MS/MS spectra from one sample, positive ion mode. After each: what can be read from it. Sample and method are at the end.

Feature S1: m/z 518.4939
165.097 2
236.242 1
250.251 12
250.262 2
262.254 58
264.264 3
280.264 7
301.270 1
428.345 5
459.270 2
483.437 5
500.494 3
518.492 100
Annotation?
Ion formula probably C34H64NO2+. A better scan would help confirm this. Estimated probability 0.89. RT 381 s.
Fragment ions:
  518.492 C34H64NO2+ precursor
  280.264 C18H34NO+
  262.254 C18H32N+

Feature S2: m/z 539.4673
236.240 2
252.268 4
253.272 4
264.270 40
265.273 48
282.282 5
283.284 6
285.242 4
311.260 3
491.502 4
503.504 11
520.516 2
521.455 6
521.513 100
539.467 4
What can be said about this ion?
Ion formula probably C33H63O5+. Some main peaks are unassigned, so the spectrum may be mixed. RT 408 s.

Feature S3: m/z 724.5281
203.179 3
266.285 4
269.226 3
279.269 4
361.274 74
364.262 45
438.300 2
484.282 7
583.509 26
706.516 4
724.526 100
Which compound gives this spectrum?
A weak lead: PE O-36:5, C41H74NO7P, [M+H]+. Estimated probability 0.59. RT 395 s.
Fragment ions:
  724.526 C41H75NO7P+ precursor
  706.516 C41H73NO6P+ loss of H2O
  583.509 C39H67O3+ loss of C2H8NO4P
  484.282 C25H43NO6P+
  364.262 C18H39NO4P+
  361.274 C23H37O3+
  279.269 C19H35O+
  266.285 C18H36N+
  203.179 C15H23+

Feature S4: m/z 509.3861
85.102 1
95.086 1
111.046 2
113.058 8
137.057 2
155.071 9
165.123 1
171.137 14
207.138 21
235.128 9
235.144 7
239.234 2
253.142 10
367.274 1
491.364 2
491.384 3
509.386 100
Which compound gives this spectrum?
Small ions: 165.123 C6H17N2O3+, 155.071 C8H11O3+, 95.086 C7H11+, 85.102 C6H13+. Formula: undetermined. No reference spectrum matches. RT 391 s.

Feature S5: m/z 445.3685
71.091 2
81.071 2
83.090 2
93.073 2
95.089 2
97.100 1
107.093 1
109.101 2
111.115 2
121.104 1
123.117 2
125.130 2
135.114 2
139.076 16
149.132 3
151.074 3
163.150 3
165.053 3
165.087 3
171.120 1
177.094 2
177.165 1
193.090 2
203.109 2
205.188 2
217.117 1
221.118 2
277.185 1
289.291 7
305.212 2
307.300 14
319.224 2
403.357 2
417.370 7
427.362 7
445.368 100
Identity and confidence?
Ion formula probably C29H49O3+. A better scan would help confirm this. Estimated probability 0.81. RT 403 s.
Chance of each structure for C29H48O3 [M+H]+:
  CC(=O)Oc1cc(C)c2c(c1)CCC(C)(CCCC(C)CCCC(C)CCCC(C)C)O2 0.07
  CC(=CCC1=C(C)C(=O)C2(C)OC2(C)C1=O)CCCC(C)CCCC(C)CCCC(C)C 0.03
  none of these 0.90
Fragment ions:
  445.368 C29H49O3+ precursor
  403.357 C27H47O2+ loss of C2H2O
  307.300 C21H39O+ loss of C8H10O2
  305.212 C19H29O3+ loss of C10H20
  289.291 C21H37+ loss of C8H12O3
  221.118 C13H17O3+
  177.165 C13H21+
  149.132 C11H17+
  139.076 C8H11O2+
  123.117 C9H15+
  109.101 C8H13+

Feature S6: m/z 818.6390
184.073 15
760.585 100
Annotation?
Ion formula probably C44H89N3O8P+. Another ion of the same compound would help confirm this. Estimated probability 0.57. RT 397 s.
Fragment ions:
  760.585 C42H83NO8P+ loss of C2H6N2

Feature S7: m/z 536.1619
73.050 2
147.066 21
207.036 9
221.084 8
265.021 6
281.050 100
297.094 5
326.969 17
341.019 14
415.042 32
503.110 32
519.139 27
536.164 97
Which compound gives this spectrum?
Reads as siloxane background ion. Estimated probability 0.95. RT 411 s.

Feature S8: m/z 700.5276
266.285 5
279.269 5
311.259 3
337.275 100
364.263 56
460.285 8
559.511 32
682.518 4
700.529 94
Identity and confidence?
A weak lead: PE O-34:3, C39H74NO7P, [M+H]+. Estimated probability 0.58. RT 399 s.
Fragment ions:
  700.529 C39H75NO7P+ precursor
  682.518 C39H73NO6P+ loss of H2O
  559.511 C37H67O3+ loss of C2H8NO4P
  460.285 C23H43NO6P+
  337.275 C21H37O3+
  279.269 C19H35O+
  266.285 C18H36N+

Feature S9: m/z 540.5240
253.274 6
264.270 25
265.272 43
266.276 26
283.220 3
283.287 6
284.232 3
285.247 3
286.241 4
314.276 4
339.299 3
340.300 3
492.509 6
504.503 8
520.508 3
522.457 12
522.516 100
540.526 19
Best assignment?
Ion formula probably C34H68NO3+. The selected precursor is its M+2 isotope peak. RT 409 s.

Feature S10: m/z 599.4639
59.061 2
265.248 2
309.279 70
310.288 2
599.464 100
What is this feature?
Ion formula probably C36H64NaO5+. RT 409 s.
Fragment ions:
  599.464 C36H64NaO5+ precursor
  309.279 C20H37O2+

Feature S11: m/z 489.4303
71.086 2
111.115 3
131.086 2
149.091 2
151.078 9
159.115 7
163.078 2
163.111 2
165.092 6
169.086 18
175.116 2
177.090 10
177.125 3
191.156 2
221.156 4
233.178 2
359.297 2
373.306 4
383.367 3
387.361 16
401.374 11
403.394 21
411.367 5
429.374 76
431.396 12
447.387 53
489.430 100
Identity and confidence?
Mass differences fit C3H6 to 447.387. Tentative formulas, best first: C32H57O3+ (score 0.83, explains 63%). The first would be C32H56O3 as [M+H]+. Under C32H57O3+: peaks explained: 447.387 C29H51O3+, 429.374 C29H49O2+, 403.394 C28H51O+, 387.361 C27H47O+, 177.090 C11H13O2+, 169.086 C9H13O3+, 165.092 C10H13O2+. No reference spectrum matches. RT 401 s.

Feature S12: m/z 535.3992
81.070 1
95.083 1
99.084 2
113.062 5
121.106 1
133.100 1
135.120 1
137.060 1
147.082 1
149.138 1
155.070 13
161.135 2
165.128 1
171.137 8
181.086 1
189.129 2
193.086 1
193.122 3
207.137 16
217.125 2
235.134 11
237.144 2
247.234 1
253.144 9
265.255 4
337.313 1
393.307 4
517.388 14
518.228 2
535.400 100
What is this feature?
Ion C32H55O6+, likely [M+H]+ of C32H54O6; structure open. Estimated probability 0.88. RT 394 s.
Fragment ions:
  535.400 C32H55O6+ precursor
  517.388 C32H53O5+ loss of H2O
  265.255 C18H33O+
  253.144 C14H21O4+
  235.134 C14H19O3+
  193.122 C12H17O2+
  193.086 C11H13O3+
  189.129 C13H17O+
  181.086 C10H13O3+
  165.128 C11H17O+
  155.070 C8H11O3+

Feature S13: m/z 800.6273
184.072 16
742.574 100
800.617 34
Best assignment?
A weak lead: SM 39:4;O3, C44H83N2O7P, [M+NH4]+. A better scan would help confirm this. Estimated probability 0.70. RT 389 s.
Fragment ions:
  742.574 C42H81NO7P+ loss of C2H6N2
  184.072 C7H10N3O3+

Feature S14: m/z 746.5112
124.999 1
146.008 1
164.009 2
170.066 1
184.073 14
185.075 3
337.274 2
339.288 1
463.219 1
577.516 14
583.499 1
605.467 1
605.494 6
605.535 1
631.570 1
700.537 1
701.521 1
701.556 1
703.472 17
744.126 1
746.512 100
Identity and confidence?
Ion formula probably C41H74NNaO7P+. Likely class: Glycerophospholipids. Estimated probability 0.74. RT 399 s.
Fragment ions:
  746.512 C41H74NNaO7P+ precursor
  703.472 C39H69NaO7P+ loss of C2H5N
  577.516 C35H70NaO4+ loss of C6H4NO3P
  339.288 C19H40NaO3+
  337.274 C21H37O3+
  164.009 C2H8NNaO4P+

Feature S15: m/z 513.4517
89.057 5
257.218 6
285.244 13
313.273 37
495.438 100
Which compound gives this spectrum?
Composition C31H61O5+; not identified further. Another ion of the same compound would help confirm this. RT 404 s.

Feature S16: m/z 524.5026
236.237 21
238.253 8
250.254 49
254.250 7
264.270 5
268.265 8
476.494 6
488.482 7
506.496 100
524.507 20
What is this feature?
A weak lead: Cer 33:1;O2, C33H65NO3, [M+H]+. Estimated probability 0.52. RT 391 s.
Fragment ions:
  524.507 C33H66NO3+ precursor
  506.496 C33H64NO2+ loss of H2O
  488.482 C33H62NO+ loss of 2 H2O
  268.265 C17H34NO+
  264.270 C18H34N+
  250.254 C17H32N+
  238.253 C16H32N+
  236.237 C16H30N+

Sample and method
Method: positive ion mode
Run type: pooled QC
Data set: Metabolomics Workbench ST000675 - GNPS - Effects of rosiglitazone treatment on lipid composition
Keywords: Metabolomics Workbench, ST000675, MS analysis
